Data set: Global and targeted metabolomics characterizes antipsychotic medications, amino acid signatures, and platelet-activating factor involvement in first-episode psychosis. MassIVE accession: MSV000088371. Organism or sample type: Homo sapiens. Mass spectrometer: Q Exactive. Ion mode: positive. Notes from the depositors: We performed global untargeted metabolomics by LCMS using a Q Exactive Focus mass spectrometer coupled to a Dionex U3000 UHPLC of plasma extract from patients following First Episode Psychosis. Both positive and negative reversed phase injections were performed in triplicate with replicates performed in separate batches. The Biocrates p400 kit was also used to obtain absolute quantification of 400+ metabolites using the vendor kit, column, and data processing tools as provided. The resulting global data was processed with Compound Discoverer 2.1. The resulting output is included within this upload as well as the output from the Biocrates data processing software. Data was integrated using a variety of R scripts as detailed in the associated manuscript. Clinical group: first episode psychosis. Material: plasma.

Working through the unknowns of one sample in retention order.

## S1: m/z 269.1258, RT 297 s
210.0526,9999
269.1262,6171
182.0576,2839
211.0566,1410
Neutral losses: C3H9N to 210.0526. Fragment formulas: 210.0526 C11H9NNaO2+, 182.0576 C10H9NNaO+. Likely Hypaphorine, C[N+](C)(C)C(Cc1c[nH]c2ccccc12)C(=O)O (C14H18N2O2, [M+Na]+).
Chance of each structure: Hypaphorine, C[N+](C)(C)C(Cc1c[nH]c2ccccc12)C(=O)O as [M+Na]+ (81%); 3-(1H-indol-3-yl)-2-(propylamino)propanoic acid, CCCNC(Cc1c[nH]c2ccccc12)C(=O)O as [M+Na]+ (7%); something else (12%)

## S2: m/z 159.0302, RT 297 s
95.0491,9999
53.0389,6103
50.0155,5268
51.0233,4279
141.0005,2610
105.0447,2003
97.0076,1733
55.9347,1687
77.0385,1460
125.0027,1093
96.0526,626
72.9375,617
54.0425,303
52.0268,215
The ion is C6H8NO2S+. Class: Benzene and substituted derivatives. What was isolated is the M+1 isotope of that ion.

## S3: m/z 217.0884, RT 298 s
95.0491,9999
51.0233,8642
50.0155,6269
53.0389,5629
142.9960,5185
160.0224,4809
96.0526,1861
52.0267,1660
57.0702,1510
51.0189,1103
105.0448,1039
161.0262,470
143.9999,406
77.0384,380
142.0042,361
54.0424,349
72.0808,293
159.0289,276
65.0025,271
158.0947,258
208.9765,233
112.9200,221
Fragments with one fitting formula: 95.0491 C6H7O+, 57.0702 C4H9+, 53.0389 C4H5+, 51.0233 C4H3+. Ranked ion formulas (unconfirmed): C10H17O3S+ 0.20. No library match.

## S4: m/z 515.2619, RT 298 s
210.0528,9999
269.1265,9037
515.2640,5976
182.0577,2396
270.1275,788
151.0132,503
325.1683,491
Assigned ions: 269.1265 C14H18N2NaO2+, 210.0528 C11H9NNaO2+. Ion formula probably C28H36N4NaO4+.

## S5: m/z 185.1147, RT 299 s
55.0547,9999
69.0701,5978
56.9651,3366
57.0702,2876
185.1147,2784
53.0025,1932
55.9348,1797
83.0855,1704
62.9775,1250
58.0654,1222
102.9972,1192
Fragments with one fitting formula: 57.0702 C4H9+. No confident formula. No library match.

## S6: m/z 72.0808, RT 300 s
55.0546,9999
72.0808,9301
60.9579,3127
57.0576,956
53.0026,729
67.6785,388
Neutral losses: NH3 to 55.0546. The ion is C4H10N+.

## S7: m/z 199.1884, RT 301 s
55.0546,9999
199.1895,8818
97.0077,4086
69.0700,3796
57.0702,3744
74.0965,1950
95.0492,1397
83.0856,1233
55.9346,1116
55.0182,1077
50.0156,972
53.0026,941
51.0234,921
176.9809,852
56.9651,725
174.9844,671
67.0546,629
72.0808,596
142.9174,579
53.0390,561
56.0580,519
Ion C12H24NO+, likely [M+H]+ of C12H23NO; structure open. What was isolated is the M+1 isotope of that ion.

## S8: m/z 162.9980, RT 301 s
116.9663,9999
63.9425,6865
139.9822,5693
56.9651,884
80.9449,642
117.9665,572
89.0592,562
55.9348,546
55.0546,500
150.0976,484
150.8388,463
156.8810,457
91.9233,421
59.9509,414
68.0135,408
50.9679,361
Likely inorganic or metal-containing ion.

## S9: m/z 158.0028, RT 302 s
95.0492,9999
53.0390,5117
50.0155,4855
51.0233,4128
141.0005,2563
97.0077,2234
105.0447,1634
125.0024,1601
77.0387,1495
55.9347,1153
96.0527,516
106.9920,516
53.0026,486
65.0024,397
No confident formula. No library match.

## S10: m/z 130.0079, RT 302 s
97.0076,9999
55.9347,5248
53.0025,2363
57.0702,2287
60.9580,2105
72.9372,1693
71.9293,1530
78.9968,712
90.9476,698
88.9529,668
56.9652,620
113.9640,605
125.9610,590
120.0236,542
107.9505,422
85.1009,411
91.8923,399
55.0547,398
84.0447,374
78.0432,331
Likely inorganic or metal-containing ion.

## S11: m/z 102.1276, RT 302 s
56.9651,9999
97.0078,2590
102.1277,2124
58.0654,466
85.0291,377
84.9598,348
Ion formula probably C6H16N+. A better scan would help confirm this. Much of the strong signal is not assigned to this ion.

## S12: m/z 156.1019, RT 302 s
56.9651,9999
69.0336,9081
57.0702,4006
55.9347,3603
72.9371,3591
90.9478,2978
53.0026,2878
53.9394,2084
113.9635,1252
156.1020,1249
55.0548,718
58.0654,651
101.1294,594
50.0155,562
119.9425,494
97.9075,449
Main product ions: 69.0336 C4H5O+, 58.0654 C3H8N+, 57.0702 C4H9+, 55.0548 C4H7+, 53.0026 C3HO+. Ion formula probably C8H14NO2+. Much of the strong signal is not assigned to this ion.

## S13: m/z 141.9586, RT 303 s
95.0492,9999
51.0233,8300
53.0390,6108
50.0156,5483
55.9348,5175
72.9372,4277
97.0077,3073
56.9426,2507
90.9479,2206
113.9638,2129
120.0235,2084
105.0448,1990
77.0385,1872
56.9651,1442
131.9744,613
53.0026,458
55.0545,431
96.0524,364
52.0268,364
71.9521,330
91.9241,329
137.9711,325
Reads as iron adduct ion (FeC3H4NO2+).

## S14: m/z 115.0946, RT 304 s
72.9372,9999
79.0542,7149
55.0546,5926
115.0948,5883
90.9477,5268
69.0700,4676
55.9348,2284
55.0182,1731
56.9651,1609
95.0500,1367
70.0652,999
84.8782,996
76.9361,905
The ion is C6H12NO+. What was isolated is the M+1 isotope of that ion.

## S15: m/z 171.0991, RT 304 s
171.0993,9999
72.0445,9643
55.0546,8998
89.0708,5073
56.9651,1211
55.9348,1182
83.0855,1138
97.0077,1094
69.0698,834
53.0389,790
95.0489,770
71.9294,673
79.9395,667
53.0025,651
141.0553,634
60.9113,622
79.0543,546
No confident formula. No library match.

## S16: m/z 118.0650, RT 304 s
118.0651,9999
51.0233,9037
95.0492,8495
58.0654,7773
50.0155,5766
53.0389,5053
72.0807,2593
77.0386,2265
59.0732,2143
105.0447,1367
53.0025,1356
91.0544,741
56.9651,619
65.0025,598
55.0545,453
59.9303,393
Fragments: 77.0386 C6H5+, 53.0389 C4H5+, 51.0233 C4H3+. The ion is C8H8N+.

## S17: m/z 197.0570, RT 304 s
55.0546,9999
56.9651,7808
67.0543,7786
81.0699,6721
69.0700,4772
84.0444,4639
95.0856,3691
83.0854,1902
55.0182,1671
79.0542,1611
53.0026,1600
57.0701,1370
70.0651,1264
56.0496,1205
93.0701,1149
Fragments with one fitting formula: 84.0444 C4H6NO+, 83.0854 C6H11+, 69.0700 C5H9+, 67.0543 C5H7+, 55.0546 C4H7+. No confident formula. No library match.

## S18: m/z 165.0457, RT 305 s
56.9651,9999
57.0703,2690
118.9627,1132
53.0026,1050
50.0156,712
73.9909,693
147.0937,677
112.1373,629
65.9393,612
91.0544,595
Fragments with one fitting formula: 91.0544 C7H7+. No confident formula. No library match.

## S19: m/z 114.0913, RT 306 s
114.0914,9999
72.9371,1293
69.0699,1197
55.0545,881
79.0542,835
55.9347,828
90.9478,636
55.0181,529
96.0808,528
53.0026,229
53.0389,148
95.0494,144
Neutral losses: H2O to 96.0808, H2O + NH3 to 79.0542, CH3NO to 69.0699, C3H9N to 55.0181. Peaks explained: 79.0542 C6H7+, 69.0699 C5H9+, 55.0545 C4H7+. The ion is C6H12NO+.

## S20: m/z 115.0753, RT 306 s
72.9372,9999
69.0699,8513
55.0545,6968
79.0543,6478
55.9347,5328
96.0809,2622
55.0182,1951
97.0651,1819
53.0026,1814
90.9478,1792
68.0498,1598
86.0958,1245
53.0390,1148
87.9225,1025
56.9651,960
Neutral losses: H2O to 97.0651, 2 H2O to 79.0543, CH2O2 to 69.0699, C2H4O2 to 55.0545. Fragments with one fitting formula: 97.0651 C6H9O+, 69.0699 C5H9+, 68.0498 C4H6N+, 55.0545 C4H7+, 55.0182 C3H3O+. No confident formula. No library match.

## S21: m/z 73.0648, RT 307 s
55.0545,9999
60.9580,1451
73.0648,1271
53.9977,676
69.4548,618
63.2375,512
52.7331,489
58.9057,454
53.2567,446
Neutral losses: H2O to 55.0545. Ion C4H9O+, likely [M+H]+ of C4H8O; structure open. Class: Organooxygen compounds.
Chance of each structure for C4H8O [M+H]+: 2-methylpropanal, CC(C)C=O (17%); 3-Buten-1-ol, C=CCCO (7%); Cyclobutanol, OC1CCC1 (6%); Butanone, CCC(C)=O (6%); something else (64%)

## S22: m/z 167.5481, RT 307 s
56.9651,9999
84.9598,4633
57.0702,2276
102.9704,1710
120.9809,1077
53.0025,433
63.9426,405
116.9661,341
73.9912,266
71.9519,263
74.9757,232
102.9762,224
Likely inorganic or metal-containing ion.
